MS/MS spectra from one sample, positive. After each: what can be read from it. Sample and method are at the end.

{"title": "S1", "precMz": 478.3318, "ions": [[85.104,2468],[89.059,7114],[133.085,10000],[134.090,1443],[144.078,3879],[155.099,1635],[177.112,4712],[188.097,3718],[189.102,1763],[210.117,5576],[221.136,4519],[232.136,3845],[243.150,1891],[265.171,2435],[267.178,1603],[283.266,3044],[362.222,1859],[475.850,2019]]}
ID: Fragments with one fitting formula: 89.059 C4H9O2+. Commonly read as 89.059 (polyethylene glycol unit), though other structures fit. Formula: undetermined. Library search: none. RT 7.3 min.

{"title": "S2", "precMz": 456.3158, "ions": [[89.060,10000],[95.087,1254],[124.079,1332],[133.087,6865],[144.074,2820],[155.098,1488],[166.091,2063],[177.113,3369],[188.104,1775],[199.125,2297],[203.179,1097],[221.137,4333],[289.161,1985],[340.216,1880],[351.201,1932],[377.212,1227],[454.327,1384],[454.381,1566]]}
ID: Fragments with one fitting formula: 89.060 C4H9O2+. Commonly read as 89.060 (polyethylene glycol unit), though other structures fit. Formula: undetermined. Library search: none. RT 7.4 min.

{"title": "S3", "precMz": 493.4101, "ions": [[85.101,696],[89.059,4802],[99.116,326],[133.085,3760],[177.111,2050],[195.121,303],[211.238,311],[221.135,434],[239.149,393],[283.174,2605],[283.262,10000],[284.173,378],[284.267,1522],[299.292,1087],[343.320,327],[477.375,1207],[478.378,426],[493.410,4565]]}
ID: Likely formula C27H56O7 ([M+H]+, ion C27H57O7+). Likely class: Organooxygen compounds. RT 7.6 min.
Ranked candidates for C27H56O7 [M+H]+: CCCCCCCCCCCCCCCOCCOCCOCCOCCOCCOCCO: 45% | other: 55%
Assigned peaks: 85.101 = C6H13+ | 221.135 = C10H21O5+ | 283.174 = C12H27O7+ | 299.292 = C19H39O2+ | 477.375 = C26H53O7+ loss of CH4 | 493.410 = C27H57O7+ (precursor)

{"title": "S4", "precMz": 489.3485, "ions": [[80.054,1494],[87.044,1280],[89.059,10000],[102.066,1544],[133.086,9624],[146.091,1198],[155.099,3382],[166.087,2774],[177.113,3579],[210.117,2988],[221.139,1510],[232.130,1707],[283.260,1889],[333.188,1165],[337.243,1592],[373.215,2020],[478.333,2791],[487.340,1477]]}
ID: Fragments with one fitting formula: 89.059 C4H9O2+, 87.044 C4H7O2+. Commonly read as 89.059 (polyethylene glycol unit), though other structures fit. Formula: undetermined. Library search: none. RT 7.3 min.

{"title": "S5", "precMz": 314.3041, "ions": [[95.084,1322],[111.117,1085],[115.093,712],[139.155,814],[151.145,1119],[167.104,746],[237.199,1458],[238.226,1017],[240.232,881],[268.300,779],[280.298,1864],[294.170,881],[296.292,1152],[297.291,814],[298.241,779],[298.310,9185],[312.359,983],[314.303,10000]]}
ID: Ion formula C19H40NO2+; adduct and structure open. RT 7.1 min.

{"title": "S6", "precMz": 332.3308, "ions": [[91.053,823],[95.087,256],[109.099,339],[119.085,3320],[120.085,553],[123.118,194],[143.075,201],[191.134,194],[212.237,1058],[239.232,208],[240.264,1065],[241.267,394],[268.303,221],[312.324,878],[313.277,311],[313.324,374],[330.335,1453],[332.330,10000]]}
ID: Tentative composition C23H42N+. RT 7.0 min.
Assigned peaks: 91.053 = C7H7+ | 119.085 = C9H11+ | 212.237 = C14H30N+ | 332.330 = C23H42N+ (precursor)

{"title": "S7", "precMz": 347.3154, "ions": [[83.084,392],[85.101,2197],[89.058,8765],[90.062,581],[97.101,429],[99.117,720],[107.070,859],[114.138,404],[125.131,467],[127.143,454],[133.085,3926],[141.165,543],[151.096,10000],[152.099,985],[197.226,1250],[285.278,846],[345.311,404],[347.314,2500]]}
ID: Likely 2-[2-(2-tetradecoxyethoxy)ethoxy]ethanol, CCCCCCCCCCCCCCOCCOCCOCCO or a close isomer (C20H42O4, [M+H]+). Likely class: Organooxygen compounds. RT 7.3 min.
Ranked candidates for C20H42O4 [M+H]+: 2-[2-(2-tetradecoxyethoxy)ethoxy]ethanol, CCCCCCCCCCCCCCOCCOCCOCCO: 70% | other: 30%
Assigned peaks: 85.101 = C6H13+ | 97.101 = C7H13+ | 99.117 = C7H15+ | 107.070 = C4H11O3+ | 125.131 = C9H17+ | 151.096 = C6H15O4+ | 197.226 = C14H29+ | 285.278 = C18H37O2+ loss of C2H6O2 | 347.314 = C20H43O4+ (precursor)

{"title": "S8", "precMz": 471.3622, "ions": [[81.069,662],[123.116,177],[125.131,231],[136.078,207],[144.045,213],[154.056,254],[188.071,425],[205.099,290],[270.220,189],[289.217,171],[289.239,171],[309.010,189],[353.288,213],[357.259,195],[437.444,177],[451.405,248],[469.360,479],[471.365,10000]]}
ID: Fragments with one fitting formula: 125.131 C9H17+, 123.116 C9H15+. Formula: undetermined. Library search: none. RT 7.4 min.

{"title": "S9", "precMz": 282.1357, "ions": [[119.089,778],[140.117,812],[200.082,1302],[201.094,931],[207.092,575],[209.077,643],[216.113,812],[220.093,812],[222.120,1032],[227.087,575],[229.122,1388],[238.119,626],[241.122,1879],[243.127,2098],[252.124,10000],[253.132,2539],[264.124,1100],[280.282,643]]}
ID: Losses from the precursor: H2O to 264.124, CH2O to 252.124. Candidate ion formulas, none certain: C14H21ClN3O+, score 0.48; C13H21N3O2P+, score 0.09. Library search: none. RT 7.1 min.

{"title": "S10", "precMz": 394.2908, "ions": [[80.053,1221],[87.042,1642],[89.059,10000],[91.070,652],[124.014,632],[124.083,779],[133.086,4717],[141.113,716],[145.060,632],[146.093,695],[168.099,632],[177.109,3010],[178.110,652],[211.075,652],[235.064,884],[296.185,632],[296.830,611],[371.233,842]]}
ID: Tentative composition C23H40NO4+. A better scan would help confirm this. RT 7.1 min.
Assigned peaks: 296.185 = C16H26NO4+ loss of C7H14

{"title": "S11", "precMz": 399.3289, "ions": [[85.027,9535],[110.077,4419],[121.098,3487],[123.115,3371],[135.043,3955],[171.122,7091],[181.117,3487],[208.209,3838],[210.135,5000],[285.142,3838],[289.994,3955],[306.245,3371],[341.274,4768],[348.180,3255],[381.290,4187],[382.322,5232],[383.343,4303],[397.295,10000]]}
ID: Tentative composition C23H44NO4+. What was isolated is the M+1 isotope of that ion. RT 7.2 min.

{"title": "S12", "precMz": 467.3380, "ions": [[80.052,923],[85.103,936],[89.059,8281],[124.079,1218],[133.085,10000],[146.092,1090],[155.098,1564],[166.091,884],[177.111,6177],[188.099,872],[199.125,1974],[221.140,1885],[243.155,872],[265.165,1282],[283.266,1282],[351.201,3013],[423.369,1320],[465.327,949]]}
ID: Tentative composition C27H47O6+. A better scan would help confirm this. RT 7.3 min.
Assigned peaks: 265.165 = C12H25O6+

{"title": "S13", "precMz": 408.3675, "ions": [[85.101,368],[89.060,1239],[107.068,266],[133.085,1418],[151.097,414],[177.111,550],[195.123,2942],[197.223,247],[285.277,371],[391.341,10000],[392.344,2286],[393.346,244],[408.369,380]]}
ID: [M+NH4]+ of C22H46O5; a weak lead is 2-[2-[2-(2-tetradecoxyethoxy)ethoxy]ethoxy]ethanol, CCCCCCCCCCCCCCOCCOCCOCCOCCO or something close to it. Likely class: Organooxygen compounds. RT 7.3 min.
Ranked candidates for C22H46O5 [M+NH4]+: 2-[2-[2-(2-tetradecoxyethoxy)ethoxy]ethoxy]ethanol, CCCCCCCCCCCCCCOCCOCCOCCOCCO: 62% | other: 38%
Assigned peaks: 151.097 = C6H15O4+ | 195.123 = C8H19O5+ | 391.341 = C22H47O5+ loss of NH3 | 408.369 = C22H50NO5+ (precursor)

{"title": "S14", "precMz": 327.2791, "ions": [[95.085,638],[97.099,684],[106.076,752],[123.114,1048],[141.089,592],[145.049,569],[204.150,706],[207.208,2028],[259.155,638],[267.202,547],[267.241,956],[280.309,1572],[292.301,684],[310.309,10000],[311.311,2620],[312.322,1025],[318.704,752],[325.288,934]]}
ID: Fragments with one fitting formula: 97.099 C7H13+, 95.085 C7H11+. Formula: undetermined. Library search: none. RT 7.0 min.

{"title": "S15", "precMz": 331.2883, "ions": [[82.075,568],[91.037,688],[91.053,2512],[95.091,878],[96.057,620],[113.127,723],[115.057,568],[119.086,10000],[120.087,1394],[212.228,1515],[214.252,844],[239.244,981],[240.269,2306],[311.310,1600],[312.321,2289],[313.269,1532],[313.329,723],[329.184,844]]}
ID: Fragments with one fitting formula: 119.086 C9H11+, 91.037 C3H7O3+. Formula: undetermined. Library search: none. RT 7.1 min.

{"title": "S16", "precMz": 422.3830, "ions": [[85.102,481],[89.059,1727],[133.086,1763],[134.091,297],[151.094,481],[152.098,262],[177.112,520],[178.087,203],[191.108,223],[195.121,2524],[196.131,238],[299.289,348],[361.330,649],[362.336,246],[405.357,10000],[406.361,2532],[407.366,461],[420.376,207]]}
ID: [M+NH4]+ of C23H48O5; a weak lead is 2-[2-[2-(2-pentadecoxyethoxy)ethoxy]ethoxy]ethanol, CCCCCCCCCCCCCCCOCCOCCOCCOCCO or something close to it. Likely class: Organooxygen compounds. RT 7.6 min.
Ranked candidates for C23H48O5 [M+NH4]+: 2-[2-[2-(2-pentadecoxyethoxy)ethoxy]ethoxy]ethanol, CCCCCCCCCCCCCCCOCCOCCOCCOCCO: 63% | other: 37%
Assigned peaks: 85.102 = C6H13+ | 195.121 = C8H19O5+ | 361.330 = C21H45O4+ loss of C2H7NO | 405.357 = C23H49O5+ loss of NH3

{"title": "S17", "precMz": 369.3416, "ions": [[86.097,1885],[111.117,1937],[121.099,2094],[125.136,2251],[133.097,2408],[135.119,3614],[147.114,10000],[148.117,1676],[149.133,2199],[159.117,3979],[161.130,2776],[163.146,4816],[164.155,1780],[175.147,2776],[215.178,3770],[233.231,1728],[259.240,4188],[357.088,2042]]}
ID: Fragments with one fitting formula: 111.117 C8H15+. Formula: undetermined. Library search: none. RT 7.0 min.

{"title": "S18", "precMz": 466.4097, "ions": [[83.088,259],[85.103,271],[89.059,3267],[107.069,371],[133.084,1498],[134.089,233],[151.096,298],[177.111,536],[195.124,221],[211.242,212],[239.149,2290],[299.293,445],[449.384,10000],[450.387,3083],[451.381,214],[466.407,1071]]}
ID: [M+NH4]+ of C25H52O6; a weak lead is CCCCCCCCCCCCCCCOCCOCCOCCOCCOCCO or something close to it. Likely class: Organooxygen compounds. RT 7.6 min.
Ranked candidates for C25H52O6 [M+NH4]+: CCCCCCCCCCCCCCCOCCOCCOCCOCCOCCO: 57% | other: 43%
Assigned peaks: 239.149 = C10H23O6+ | 449.384 = C25H53O6+ loss of NH3 | 466.407 = C25H56NO6+ (precursor)

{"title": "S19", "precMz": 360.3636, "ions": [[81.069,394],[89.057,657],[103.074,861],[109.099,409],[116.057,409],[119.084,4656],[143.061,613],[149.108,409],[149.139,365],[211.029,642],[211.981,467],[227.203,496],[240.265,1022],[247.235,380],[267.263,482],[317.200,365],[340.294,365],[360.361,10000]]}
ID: Tentative composition C25H46N+. A better scan would help confirm this. RT 7.2 min.

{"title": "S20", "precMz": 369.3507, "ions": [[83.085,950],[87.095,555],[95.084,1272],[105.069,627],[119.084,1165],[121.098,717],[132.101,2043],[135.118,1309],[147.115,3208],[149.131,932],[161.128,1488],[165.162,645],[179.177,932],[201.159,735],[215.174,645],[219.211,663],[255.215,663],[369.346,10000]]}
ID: Fragments with one fitting formula: 83.085 C6H11+. Formula: undetermined. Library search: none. RT 7.1 min.

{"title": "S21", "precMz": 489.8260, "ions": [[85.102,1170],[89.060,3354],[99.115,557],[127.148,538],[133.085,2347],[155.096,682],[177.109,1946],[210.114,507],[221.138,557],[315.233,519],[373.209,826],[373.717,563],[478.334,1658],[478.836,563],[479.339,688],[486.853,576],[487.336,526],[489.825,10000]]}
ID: Fragments with one fitting formula: 127.148 C9H19+, 99.115 C7H15+, 89.060 C4H9O2+. Commonly read as 89.060 (polyethylene glycol unit), though other structures fit. Formula: undetermined. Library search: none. RT 7.3 min.

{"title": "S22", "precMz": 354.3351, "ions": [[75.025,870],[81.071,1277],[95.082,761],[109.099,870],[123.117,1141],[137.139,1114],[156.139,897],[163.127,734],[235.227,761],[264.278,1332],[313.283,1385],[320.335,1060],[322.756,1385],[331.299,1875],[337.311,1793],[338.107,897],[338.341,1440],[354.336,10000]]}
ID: Tentative composition C22H44NO2+. RT 7.5 min.

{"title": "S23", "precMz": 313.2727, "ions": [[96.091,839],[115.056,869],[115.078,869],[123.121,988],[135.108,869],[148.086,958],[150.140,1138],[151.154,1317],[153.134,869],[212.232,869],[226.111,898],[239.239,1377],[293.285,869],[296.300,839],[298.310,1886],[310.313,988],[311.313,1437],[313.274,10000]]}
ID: Ion formula C19H37O3+; adduct and structure open. A better scan would help confirm this. RT 7.0 min.

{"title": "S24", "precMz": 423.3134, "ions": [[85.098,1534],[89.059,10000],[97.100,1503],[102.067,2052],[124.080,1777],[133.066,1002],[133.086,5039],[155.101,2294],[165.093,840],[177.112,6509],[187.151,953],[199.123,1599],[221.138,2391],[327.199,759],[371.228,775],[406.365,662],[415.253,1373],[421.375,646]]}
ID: Fragments with one fitting formula: 97.100 C7H13+, 89.059 C4H9O2+. Commonly read as 89.059 (polyethylene glycol unit), though other structures fit. Candidate ion formulas, none certain: C22H47O5S+, score 0.09. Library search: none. RT 7.4 min.

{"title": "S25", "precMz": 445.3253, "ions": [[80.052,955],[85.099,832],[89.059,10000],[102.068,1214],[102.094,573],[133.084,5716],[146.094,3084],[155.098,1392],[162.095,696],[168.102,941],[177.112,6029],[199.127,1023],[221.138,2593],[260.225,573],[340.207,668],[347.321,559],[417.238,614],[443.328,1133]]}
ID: Fragments with one fitting formula: 89.059 C4H9O2+. Commonly read as 89.059 (polyethylene glycol unit), though other structures fit. Formula: undetermined. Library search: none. RT 7.4 min.

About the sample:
Organism: Homo sapiens
MS platform: maXis impact HD
Extract: 90% ethanol-water
Material: stool (fecal swab)
Method: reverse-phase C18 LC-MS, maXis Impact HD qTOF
Study: American Gut Phase 1 - Metabolomics
Repository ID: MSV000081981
